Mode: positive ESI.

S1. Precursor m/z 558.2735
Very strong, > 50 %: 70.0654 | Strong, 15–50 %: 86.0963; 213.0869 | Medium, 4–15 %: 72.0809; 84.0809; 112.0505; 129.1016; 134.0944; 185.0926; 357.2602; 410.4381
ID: Small ions: 129.1016 C6H13N2O+, 112.0505 C4H6N3O+, 86.0963 C5H12N+, 84.0809 C5H10N+, 72.0809 C4H10N+, 70.0654 C4H8N+. Retention time: 2.7 min.

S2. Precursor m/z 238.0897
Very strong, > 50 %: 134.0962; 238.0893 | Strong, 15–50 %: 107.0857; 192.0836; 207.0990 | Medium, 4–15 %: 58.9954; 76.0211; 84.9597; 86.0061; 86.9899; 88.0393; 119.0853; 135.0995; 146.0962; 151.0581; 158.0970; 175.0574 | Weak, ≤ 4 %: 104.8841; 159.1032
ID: Tentatively 2-(3,4-dimethylphenyl)-1,3-thiazolidine-4-carboxylic acid, Cc1ccc(C2NC(C(=O)O)CS2)cc1C or a related isomer (C12H15NO2S, [M+H]+). Confidence 0.51. Retention time: 3.2 min.
Candidates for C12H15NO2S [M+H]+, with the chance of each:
- 2-(3,5-dimethylphenyl)-1,3-thiazolidine-4-carboxylic acid, Cc1cc(C)cc(C2NC(C(=O)O)CS2)c1 0.30
- 2-(3,4-dimethylphenyl)-1,3-thiazolidine-4-carboxylic acid, Cc1ccc(C2NC(C(=O)O)CS2)cc1C 0.27
- 2-(2,5-dimethylphenyl)-1,3-thiazolidine-4-carboxylic acid, Cc1ccc(C)c(C2NC(C(=O)O)CS2)c1 0.03
- not listed 0.40
Assigned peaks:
- 238.0893 C12H16NO2S+ (precursor)
- 192.0836 C11H14NS+
- 175.0574 C11H11S+
- 158.0970 C11H12N+
- 151.0581 C9H11S+
- 146.0962 C10H12N+
- 134.0962 C9H12N+
- 119.0853 C9H11+
- 107.0857 C8H11+
- 88.0393 C3H6NO2+
- 86.9899 C3H3OS+
- 86.0061 C3H4NS+
- 76.0211 C2H6NS+
- 58.9954 C2H3S+

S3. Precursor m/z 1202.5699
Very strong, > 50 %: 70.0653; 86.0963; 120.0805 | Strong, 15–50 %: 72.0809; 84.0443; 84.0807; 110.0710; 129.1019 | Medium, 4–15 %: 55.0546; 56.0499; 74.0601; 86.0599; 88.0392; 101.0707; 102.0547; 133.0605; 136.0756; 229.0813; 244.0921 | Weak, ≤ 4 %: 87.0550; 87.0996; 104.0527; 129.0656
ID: Small ions: 136.0756 C8H10NO+, 129.1019 C6H13N2O+, 120.0805 C8H10N+, 110.0710 C5H8N3+, 102.0547 C4H8NO2+, 101.0707 C4H9N2O+, 88.0392 C3H6NO2+, 86.0963 C5H12N+, 84.0807 C5H10N+, 84.0443 C4H6NO+, 72.0809 C4H10N+, 70.0653 C4H8N+, 56.0499 C3H6N+. Retention time: 4.8 min.

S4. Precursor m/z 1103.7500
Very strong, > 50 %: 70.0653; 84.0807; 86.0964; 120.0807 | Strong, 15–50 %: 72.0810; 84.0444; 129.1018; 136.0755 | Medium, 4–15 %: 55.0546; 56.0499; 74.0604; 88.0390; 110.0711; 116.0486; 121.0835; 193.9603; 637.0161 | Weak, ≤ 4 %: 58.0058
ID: Small ions: 136.0755 C8H10NO+, 129.1018 C6H13N2O+, 120.0807 C8H10N+, 110.0711 C5H8N3+, 86.0964 C5H12N+, 84.0807 C5H10N+, 84.0444 C4H6NO+, 74.0604 C3H8NO+, 72.0810 C4H10N+, 70.0653 C4H8N+, 56.0499 C3H6N+, 55.0546 C4H7+. Retention time: 4.8 min.

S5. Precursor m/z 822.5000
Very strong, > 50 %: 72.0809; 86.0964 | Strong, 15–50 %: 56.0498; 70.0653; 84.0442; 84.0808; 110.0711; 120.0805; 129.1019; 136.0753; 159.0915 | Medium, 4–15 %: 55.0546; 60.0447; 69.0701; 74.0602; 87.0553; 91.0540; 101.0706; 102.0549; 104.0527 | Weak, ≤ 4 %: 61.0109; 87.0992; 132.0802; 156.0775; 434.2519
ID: Small ions: 159.0915 C10H11N2+, 136.0753 C8H10NO+, 129.1019 C6H13N2O+, 120.0805 C8H10N+, 110.0711 C5H8N3+, 102.0549 C4H8NO2+, 101.0706 C4H9N2O+, 86.0964 C5H12N+, 84.0808 C5H10N+, 84.0442 C4H6NO+, 74.0602 C3H8NO+, 72.0809 C4H10N+, 70.0653 C4H8N+, 60.0447 C2H6NO+, 56.0498 C3H6N+, 55.0546 C4H7+. Retention time: 5.0 min.

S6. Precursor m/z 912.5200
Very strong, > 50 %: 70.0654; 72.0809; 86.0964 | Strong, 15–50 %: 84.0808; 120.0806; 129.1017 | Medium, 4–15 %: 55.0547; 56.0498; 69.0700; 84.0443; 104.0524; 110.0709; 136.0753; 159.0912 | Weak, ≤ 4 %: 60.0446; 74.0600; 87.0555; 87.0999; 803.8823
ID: Small ions: 136.0753 C8H10NO+, 129.1017 C6H13N2O+, 120.0806 C8H10N+, 110.0709 C5H8N3+, 86.0964 C5H12N+, 84.0808 C5H10N+, 84.0443 C4H6NO+, 72.0809 C4H10N+, 70.0654 C4H8N+, 56.0498 C3H6N+. Retention time: 5.5 min.

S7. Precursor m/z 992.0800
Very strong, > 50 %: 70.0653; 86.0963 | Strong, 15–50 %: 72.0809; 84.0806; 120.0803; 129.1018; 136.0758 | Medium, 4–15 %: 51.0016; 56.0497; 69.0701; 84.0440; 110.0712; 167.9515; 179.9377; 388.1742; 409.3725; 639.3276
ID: Small ions: 136.0758 C8H10NO+, 129.1018 C6H13N2O+, 120.0803 C8H10N+, 110.0712 C5H8N3+, 86.0963 C5H12N+, 84.0806 C5H10N+, 84.0440 C4H6NO+, 72.0809 C4H10N+, 70.0653 C4H8N+, 69.0701 C5H9+, 56.0497 C3H6N+. Retention time: 5.6 min.

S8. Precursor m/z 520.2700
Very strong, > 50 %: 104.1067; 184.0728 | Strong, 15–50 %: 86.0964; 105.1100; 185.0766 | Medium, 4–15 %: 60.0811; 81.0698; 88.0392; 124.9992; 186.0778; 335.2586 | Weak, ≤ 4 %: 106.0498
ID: Small ions: 104.1067 C5H14NO+, 88.0392 C3H6NO2+, 86.0964 C5H12N+, 60.0811 C3H10N+. Retention time: 5.7 min.

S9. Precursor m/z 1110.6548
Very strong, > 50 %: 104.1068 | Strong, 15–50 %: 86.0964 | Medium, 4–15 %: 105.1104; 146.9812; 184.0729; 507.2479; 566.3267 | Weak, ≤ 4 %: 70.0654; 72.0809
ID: Best ion formula, uncertain: C56H100N2NaO14P2+. What was isolated is the M+1 isotope of that ion. Confidence 0.84. Retention time: 6.0 min.

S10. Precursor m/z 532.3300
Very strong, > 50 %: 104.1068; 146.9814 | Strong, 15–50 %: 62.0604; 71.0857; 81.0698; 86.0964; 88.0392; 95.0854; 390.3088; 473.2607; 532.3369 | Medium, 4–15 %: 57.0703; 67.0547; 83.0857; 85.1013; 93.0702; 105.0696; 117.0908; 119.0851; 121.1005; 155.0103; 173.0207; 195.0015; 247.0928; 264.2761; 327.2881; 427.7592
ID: Small ions: 121.1005 C9H13+, 119.0851 C9H11+, 117.0908 C6H13O2+, 105.0696 C8H9+, 104.1068 C5H14NO+, 95.0854 C7H11+, 93.0702 C7H9+, 88.0392 C3H6NO2+, 86.0964 C5H12N+, 85.1013 C6H13+, 83.0857 C6H11+, 81.0698 C6H9+, 71.0857 C5H11+, 62.0604 C2H8NO+, 57.0703 C4H9+. Retention time: 6.4 min.

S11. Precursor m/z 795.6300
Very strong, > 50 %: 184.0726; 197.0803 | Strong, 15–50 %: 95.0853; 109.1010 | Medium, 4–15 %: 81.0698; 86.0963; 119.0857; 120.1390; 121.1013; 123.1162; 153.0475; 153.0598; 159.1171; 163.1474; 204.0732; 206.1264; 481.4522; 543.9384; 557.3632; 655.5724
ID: Small ions: 163.1474 C12H19+, 159.1171 C12H15+, 123.1162 C9H15+, 121.1013 C9H13+, 119.0857 C9H11+, 109.1010 C8H13+, 95.0853 C7H11+, 86.0963 C5H12N+, 81.0698 C6H9+. Retention time: 9.1 min.

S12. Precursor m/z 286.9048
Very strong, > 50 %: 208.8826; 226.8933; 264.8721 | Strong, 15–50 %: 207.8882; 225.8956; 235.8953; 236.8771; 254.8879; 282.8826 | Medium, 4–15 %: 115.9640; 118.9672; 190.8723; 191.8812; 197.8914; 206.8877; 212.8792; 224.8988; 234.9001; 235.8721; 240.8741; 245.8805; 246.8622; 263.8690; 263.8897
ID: Likely inorganic or metal-containing ion. Confidence 0.80. Retention time: 11.9 min.

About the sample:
Sample origin: Mus musculus
Mass spectrometer: Q Exactive
Preparation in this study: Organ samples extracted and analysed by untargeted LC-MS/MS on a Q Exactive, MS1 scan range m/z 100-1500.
Run details: sex: female; material: lung
Dataset: ABX 3D Mouse Plates 22-28
Tags: 3DMouse
Accession: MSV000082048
